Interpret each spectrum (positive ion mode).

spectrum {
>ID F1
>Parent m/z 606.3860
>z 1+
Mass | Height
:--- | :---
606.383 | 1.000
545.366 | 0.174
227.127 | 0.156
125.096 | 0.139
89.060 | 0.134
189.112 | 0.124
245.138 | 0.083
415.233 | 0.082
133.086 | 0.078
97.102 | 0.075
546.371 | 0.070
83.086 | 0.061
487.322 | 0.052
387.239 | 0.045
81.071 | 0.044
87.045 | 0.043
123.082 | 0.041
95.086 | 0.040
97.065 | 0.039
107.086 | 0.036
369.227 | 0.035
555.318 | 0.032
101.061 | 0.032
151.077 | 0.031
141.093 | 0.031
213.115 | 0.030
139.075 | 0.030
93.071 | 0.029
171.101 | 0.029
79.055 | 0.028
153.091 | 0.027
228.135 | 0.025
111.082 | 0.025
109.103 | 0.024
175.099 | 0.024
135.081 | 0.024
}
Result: Low-mass fragments fit 135.081 C9H11O+, 107.086 C8H11+, 97.102 C7H13+, 97.065 C6H9O+, 95.086 C7H11+, 89.060 C4H9O2+, 87.045 C4H7O2+, 83.086 C6H11+, 81.071 C6H9+, 79.055 C6H7+. Commonly read as 89.060 (polyethylene glycol unit), though other structures fit. RT 4.3 min.

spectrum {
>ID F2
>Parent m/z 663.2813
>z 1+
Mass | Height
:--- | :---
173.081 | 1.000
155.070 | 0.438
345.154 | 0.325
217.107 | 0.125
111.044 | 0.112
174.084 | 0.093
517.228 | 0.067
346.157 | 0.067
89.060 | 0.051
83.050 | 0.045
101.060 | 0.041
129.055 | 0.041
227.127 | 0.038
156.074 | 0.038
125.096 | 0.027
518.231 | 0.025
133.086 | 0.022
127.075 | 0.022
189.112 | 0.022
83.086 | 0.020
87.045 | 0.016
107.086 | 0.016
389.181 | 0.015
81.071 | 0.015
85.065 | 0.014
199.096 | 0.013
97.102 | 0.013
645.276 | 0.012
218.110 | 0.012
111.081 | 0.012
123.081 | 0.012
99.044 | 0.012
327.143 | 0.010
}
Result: Low-mass fragments fit 111.044 C6H7O2+, 89.060 C4H9O2+. Ranked ion formulas (unconfirmed): C25H47N2O18+ 0.48. RT 4.3 min.

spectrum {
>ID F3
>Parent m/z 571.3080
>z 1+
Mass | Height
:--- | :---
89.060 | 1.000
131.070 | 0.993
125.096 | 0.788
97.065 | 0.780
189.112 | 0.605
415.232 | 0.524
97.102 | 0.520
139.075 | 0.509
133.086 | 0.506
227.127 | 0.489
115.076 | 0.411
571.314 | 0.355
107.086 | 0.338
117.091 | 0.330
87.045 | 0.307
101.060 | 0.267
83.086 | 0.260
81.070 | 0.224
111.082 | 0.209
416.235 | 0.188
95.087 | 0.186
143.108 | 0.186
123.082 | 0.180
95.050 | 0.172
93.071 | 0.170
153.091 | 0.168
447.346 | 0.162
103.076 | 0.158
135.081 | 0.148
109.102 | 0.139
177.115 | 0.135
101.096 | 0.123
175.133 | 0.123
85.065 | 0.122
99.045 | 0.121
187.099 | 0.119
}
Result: Ion C29H47O11+, likely [M+H]+ of C29H46O11; structure open. RT 4.4 min.
Peak formulas, by exact mass: 81.070: C6H9+; 83.086: C6H11+; 85.065: C5H9O+; 87.045: C4H7O2+; 89.060: C4H9O2+; 95.050: C6H7O+; 97.065: C6H9O+; 97.102: C7H13+; 99.045: C5H7O2+; 101.060: C5H9O2+; 101.096: C6H13O+; 103.076: C5H11O2+; 107.086: C8H11+; 109.102: C8H13+; 115.076: C6H11O2+; 117.091: C6H13O2+; 131.070: C6H11O3+; 135.081: C9H11O+; 139.075: C8H11O2+; 153.091: C9H13O2+; 175.133: C9H19O3+; 189.112: C9H17O4+; 227.127: C12H19O4+; 415.232: C21H35O8+ (loss of C8H12O3); 571.314: precursor

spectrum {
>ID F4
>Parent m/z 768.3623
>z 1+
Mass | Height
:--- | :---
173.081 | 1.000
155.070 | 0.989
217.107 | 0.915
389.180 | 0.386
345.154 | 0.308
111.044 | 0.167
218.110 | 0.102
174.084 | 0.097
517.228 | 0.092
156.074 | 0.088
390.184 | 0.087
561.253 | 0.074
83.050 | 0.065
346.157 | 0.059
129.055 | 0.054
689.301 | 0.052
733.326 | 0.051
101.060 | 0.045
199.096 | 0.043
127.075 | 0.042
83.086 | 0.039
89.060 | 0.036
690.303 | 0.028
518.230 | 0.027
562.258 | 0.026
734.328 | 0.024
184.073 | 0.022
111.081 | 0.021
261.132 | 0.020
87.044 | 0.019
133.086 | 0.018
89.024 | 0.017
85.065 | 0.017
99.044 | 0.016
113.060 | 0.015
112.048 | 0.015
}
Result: Low-mass fragments fit 111.044 C6H7O2+, 83.050 C5H7O+. RT 4.3 min.

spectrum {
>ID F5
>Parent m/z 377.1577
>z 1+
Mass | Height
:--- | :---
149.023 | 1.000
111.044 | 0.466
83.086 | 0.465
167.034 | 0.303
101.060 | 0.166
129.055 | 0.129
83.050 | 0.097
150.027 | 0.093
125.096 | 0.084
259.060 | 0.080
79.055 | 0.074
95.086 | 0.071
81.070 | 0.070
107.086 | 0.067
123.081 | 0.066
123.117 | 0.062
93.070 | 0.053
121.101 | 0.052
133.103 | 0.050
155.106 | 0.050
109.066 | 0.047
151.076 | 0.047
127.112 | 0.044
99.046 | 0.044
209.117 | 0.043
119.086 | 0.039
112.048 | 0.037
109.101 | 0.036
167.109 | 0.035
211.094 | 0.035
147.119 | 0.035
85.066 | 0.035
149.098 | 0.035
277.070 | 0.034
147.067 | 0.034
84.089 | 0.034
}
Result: Best ion formula, uncertain: C20H25O7+. Another ion of the same compound would help confirm this. RT 4.4 min.
Peak formulas, by exact mass: 79.055: C6H7+; 81.070: C6H9+; 83.050: C5H7O+; 83.086: C6H11+; 93.070: C7H9+; 95.086: C7H11+; 101.060: C5H9O2+; 107.086: C8H11+; 111.044: C6H7O2+; 121.101: C9H13+; 123.117: C9H15+; 127.112: C8H15O+; 129.055: C6H9O3+; 149.023: C8H5O3+; 151.076: C9H11O2+; 155.106: C9H15O2+; 167.034: C8H7O4+; 209.117: C12H17O3+ (loss of C8H8O4); 259.060: C14H11O5+ (loss of C6H14O2)

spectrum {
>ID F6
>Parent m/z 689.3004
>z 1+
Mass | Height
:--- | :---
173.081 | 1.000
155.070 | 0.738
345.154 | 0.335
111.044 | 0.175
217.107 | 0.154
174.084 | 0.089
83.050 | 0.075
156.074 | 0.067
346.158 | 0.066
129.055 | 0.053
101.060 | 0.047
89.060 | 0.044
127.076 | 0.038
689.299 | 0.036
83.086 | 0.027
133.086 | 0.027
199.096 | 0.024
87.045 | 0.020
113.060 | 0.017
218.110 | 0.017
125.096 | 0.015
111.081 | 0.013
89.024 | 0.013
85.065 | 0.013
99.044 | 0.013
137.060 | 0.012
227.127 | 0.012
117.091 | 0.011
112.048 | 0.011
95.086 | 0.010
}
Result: Best ion formula, uncertain: C32H49O16+. RT 4.3 min.
Peak formulas, by exact mass: 83.050: C5H7O+; 89.060: C4H9O2+; 101.060: C5H9O2+; 111.044: C6H7O2+; 129.055: C6H9O3+; 155.070: C8H11O3+; 173.081: C8H13O4+; 217.107: C10H17O5+; 345.154: C16H25O8+; 689.299: precursor
Structure candidates for C16H24O8 [2M+H]+, most likely first: 1,4,11,14-tetraoxacycloicosane-5,10,15,20-tetrone, O=C1CCCCC(=O)OCCOC(=O)CCCCC(=O)OCCO1: 0.30; something else: 0.70

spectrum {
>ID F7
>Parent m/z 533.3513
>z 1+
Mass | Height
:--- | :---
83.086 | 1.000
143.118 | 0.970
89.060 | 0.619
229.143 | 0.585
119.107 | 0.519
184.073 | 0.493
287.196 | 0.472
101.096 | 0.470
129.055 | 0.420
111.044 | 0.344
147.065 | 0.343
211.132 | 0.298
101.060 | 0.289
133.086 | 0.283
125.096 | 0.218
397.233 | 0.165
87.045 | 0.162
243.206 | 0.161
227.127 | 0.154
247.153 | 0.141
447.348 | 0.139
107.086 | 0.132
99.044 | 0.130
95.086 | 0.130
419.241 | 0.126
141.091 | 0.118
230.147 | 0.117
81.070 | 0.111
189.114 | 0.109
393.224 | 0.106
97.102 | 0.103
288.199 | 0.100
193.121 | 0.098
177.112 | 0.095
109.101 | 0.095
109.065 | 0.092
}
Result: Low-mass fragments fit 119.107 C6H15O2+, 111.044 C6H7O2+, 109.101 C8H13+, 109.065 C7H9O+, 107.086 C8H11+, 101.096 C6H13O+, 101.060 C5H9O2+, 99.044 C5H7O2+, 97.102 C7H13+, 95.086 C7H11+, 89.060 C4H9O2+, 87.045 C4H7O2+, 83.086 C6H11+, 81.070 C6H9+. Commonly read as 89.060 (polyethylene glycol unit), though other structures fit. RT 4.4 min.

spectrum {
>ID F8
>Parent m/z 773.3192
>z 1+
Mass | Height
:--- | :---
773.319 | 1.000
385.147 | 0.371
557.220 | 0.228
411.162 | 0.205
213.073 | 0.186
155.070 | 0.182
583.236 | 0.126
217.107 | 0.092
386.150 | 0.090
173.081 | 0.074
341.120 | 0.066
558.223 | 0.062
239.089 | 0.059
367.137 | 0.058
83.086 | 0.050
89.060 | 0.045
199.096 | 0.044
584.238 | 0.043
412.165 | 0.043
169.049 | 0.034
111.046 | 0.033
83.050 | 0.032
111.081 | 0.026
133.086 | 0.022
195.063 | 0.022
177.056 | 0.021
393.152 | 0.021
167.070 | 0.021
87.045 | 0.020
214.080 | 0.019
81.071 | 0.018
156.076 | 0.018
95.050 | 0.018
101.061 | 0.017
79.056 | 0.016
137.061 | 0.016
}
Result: Best ion formula, uncertain: C34H54NaO18+. RT 4.3 min.
Peak formulas, by exact mass: 83.050: C5H7O+; 83.086: C6H11+; 87.045: C4H7O2+; 89.060: C4H9O2+; 111.081: C7H11O+; 155.070: C8H11O3+; 167.070: C9H11O3+; 169.049: C8H9O4+; 173.081: C8H13O4+; 177.056: C10H9O3+; 195.063: C8H12NaO4+; 199.096: C10H15O4+; 213.073: C8H14NaO5+; 217.107: C10H17O5+; 239.089: C10H16NaO5+; 341.120: C14H22NaO8+; 367.137: C16H24NaO8+; 385.147: C16H26NaO9+; 393.152: C18H26NaO8+; 411.162: C18H28NaO9+; 557.220: C24H38NaO13+; 583.236: C26H40NaO13+ (loss of C8H14O5); 773.319: precursor
Structure candidates for C34H54O18 [M+Na]+, most likely first: O=C(CCCCC(=O)OCCOC(=O)CCCCC(=O)OCCOC(=O)CCCCC(=O)OCCOC(=O)CCCCC(=O)OCCO)OCCO (in silico): 0.10; something else: 0.90

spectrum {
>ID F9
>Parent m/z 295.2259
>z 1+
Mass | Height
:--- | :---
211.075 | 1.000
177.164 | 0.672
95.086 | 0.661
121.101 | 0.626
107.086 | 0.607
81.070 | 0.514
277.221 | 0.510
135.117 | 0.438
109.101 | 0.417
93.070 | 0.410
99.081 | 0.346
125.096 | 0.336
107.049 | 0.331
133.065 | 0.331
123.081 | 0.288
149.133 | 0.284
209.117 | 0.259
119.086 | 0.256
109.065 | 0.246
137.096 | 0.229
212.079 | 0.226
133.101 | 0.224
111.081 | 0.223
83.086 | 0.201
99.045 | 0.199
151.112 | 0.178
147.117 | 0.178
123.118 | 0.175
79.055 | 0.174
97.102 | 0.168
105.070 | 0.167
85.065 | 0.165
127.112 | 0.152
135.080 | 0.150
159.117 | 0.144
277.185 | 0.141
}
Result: Ion C18H31O3+, likely [M+H]+ of C18H30O3; structure open. RT 4.3 min.
Peak formulas, by exact mass: 79.055: C6H7+; 81.070: C6H9+; 83.086: C6H11+; 85.065: C5H9O+; 93.070: C7H9+; 95.086: C7H11+; 97.102: C7H13+ (loss of C11H18O3); 99.081: C6H11O+ (loss of C12H20O2); 105.070: C8H9+ (loss of C10H22O3); 107.049: C7H7O+ (loss of C11H24O2); 107.086: C8H11+ (loss of C10H20O3); 109.065: C7H9O+ (loss of C11H22O2); 109.101: C8H13+ (loss of C10H18O3); 111.081: C7H11O+ (loss of C11H20O2); 119.086: C9H11+ (loss of C9H20O3); 121.101: C9H13+ (loss of C9H18O3); 127.112: C8H15O+ (loss of C10H16O2); 133.065: C9H9O+ (loss of C9H22O2); 135.080: C9H11O+ (loss of C9H20O2); 135.117: C10H15+ (loss of C8H16O3); 137.096: C9H13O+ (loss of C9H18O2); 147.117: C11H15+ (loss of C7H16O3); 149.133: C11H17+ (loss of C7H14O3); 151.112: C10H15O+ (loss of C8H16O2); 159.117: C12H15+ (loss of C6H16O3); 177.164: C13H21+ (loss of C5H10O3); 209.117: C12H17O3+ (loss of C6H14)

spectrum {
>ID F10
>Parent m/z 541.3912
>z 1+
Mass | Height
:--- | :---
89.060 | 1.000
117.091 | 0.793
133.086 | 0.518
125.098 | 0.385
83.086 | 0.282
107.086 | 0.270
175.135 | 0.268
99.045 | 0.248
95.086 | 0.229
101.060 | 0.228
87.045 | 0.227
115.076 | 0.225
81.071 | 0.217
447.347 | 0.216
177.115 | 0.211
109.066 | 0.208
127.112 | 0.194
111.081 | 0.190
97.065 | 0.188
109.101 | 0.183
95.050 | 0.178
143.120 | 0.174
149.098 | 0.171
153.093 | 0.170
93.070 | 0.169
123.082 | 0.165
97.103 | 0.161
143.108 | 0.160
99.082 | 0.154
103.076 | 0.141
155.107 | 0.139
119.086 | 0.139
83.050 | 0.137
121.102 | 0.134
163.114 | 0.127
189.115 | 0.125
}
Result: Best ion formula, uncertain: C27H57O10+. Another ion of the same compound would help confirm this. RT 4.3 min.
Peak formulas, by exact mass: 81.071: C6H9+; 83.050: C5H7O+; 83.086: C6H11+; 87.045: C4H7O2+; 89.060: C4H9O2+; 93.070: C7H9+; 95.050: C6H7O+; 95.086: C7H11+; 97.065: C6H9O+; 99.045: C5H7O2+; 101.060: C5H9O2+; 103.076: C5H11O2+; 107.086: C8H11+; 109.101: C8H13+; 111.081: C7H11O+; 115.076: C6H11O2+; 117.091: C6H13O2+; 119.086: C9H11+; 121.102: C9H13+; 127.112: C8H15O+; 155.107: C9H15O2+

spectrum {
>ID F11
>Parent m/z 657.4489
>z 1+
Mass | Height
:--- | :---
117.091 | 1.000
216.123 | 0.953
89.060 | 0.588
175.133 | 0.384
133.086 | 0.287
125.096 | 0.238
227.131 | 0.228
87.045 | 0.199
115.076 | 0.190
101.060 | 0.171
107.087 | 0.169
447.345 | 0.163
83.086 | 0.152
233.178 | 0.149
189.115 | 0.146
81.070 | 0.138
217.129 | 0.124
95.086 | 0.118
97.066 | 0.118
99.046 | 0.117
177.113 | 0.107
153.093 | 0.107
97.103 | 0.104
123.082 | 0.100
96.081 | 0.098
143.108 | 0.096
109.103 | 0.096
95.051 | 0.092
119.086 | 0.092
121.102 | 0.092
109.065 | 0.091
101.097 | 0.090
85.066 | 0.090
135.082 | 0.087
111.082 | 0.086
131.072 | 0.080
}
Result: Low-mass fragments fit 121.102 C9H13+, 119.086 C9H11+, 117.091 C6H13O2+, 115.076 C6H11O2+, 109.065 C7H9O+, 101.097 C6H13O+, 101.060 C5H9O2+, 96.081 C6H10N+, 95.086 C7H11+, 89.060 C4H9O2+, 87.045 C4H7O2+, 85.066 C5H9O+, 83.086 C6H11+, 81.070 C6H9+. Commonly read as 89.060 (polyethylene glycol unit), though other structures fit. RT 4.4 min.

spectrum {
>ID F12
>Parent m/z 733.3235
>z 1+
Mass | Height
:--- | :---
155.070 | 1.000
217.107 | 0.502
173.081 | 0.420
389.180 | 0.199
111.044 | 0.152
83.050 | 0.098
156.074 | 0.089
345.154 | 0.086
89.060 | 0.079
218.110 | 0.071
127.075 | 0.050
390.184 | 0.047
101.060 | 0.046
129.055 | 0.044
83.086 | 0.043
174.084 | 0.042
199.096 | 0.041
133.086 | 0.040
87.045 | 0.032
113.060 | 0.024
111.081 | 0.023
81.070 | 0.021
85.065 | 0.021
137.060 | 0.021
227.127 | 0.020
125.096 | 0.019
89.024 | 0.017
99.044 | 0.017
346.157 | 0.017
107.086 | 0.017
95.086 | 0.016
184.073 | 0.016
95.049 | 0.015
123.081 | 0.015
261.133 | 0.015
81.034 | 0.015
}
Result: Low-mass fragments fit 111.044 C6H7O2+, 89.060 C4H9O2+, 83.050 C5H7O+. Ranked ion formulas (unconfirmed): C41H49O12+ 0.29. RT 4.3 min.

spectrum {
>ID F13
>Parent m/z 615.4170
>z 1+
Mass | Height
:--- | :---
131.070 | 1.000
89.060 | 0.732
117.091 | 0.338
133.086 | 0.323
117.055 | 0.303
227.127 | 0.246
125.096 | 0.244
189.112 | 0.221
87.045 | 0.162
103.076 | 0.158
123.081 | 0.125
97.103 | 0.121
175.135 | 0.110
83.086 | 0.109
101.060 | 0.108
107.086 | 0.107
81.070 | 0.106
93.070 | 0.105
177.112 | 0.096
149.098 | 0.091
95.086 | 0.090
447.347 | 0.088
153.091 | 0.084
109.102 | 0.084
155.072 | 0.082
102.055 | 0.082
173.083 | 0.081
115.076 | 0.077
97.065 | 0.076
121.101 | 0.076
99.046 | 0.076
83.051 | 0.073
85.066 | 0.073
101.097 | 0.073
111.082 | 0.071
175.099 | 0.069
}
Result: Low-mass fragments fit 131.070 C6H11O3+, 121.101 C9H13+, 117.091 C6H13O2+, 117.055 C5H9O3+, 115.076 C6H11O2+, 109.102 C8H13+, 107.086 C8H11+, 103.076 C5H11O2+, 102.055 C4H8NO2+, 101.097 C6H13O+, 101.060 C5H9O2+, 97.065 C6H9O+, 95.086 C7H11+, 93.070 C7H9+, 89.060 C4H9O2+, 87.045 C4H7O2+, 83.086 C6H11+, 81.070 C6H9+. Commonly read as 89.060 (polyethylene glycol unit), though other structures fit. RT 4.4 min.

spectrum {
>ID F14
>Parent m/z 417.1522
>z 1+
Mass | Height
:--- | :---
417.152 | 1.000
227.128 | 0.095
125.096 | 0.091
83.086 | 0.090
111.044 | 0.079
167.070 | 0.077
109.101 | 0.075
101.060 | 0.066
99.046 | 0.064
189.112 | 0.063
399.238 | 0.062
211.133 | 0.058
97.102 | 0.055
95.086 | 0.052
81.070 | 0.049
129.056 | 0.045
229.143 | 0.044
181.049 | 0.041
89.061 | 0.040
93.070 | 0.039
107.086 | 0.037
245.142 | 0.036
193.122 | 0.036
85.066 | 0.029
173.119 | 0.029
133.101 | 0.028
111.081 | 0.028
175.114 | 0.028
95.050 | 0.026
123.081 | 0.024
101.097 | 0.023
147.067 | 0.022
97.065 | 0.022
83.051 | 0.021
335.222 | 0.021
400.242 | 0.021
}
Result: Ion C20H26NaO8+, likely [M+Na]+ of C20H26O8; structure open. Another ion of the same compound would help confirm this. RT 4.4 min.
Peak formulas, by exact mass: 81.070: C6H9+; 83.086: C6H11+; 93.070: C7H9+; 95.050: C6H7O+; 95.086: C7H11+; 97.065: C6H9O+; 97.102: C7H13+; 101.060: C5H9O2+; 101.097: C6H13O+; 107.086: C8H11+; 109.101: C8H13+; 111.044: C6H7O2+; 111.081: C7H11O+; 167.070: C9H11O3+; 181.049: C9H9O4+; 189.112: C9H17O4+; 193.122: C12H17O2+; 211.133: C12H19O3+; 227.128: C12H19O4+ (loss of C8H7NaO4); 229.143: C12H21O4+ (loss of C8H5NaO4); 417.152: precursor

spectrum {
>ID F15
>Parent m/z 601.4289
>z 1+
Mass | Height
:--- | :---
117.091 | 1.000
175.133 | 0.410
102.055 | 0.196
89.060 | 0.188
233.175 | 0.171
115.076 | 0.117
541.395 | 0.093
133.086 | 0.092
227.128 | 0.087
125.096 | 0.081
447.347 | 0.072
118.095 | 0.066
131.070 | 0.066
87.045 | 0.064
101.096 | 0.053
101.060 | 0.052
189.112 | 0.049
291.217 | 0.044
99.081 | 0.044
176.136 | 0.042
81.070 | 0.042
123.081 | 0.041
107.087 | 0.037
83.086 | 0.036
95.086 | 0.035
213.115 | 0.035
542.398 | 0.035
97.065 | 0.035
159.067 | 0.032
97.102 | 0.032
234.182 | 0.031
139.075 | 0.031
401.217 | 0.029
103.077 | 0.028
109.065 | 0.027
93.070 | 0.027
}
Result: Low-mass fragments fit 117.091 C6H13O2+, 115.076 C6H11O2+, 102.055 C4H8NO2+, 101.096 C6H13O+, 101.060 C5H9O2+, 89.060 C4H9O2+, 87.045 C4H7O2+. Commonly read as 89.060 (polyethylene glycol unit), though other structures fit. RT 4.3 min.

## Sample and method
Listed for the study as a whole: Homo sapiens, environmental samples
Instrument: Orbitrap (Q-Exactive)
Preparation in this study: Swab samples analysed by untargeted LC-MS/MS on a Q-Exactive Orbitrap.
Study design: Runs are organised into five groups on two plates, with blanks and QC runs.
Material: swab
Repository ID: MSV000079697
